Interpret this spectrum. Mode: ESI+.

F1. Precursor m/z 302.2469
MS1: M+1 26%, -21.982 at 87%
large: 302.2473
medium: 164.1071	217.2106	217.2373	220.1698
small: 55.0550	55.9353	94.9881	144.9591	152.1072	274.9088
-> Composition C20H32NO+; not identified further. A better scan would help confirm this. Retention 3.4 min. Energy setting: 40.

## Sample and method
Organism: Triticum aestivum
Instrument: Thermo Q Exactive HF-X Orbitrap
This injection: strain: Zhengmai 7698; method: positive polarity, C18; extract: 80% methanol; material: grain; chromatography: Reversed phase; Thermo Hypersil GOLD C18 (100 x 2.1mm, 1.9um); cultivar: ZM7698
Study: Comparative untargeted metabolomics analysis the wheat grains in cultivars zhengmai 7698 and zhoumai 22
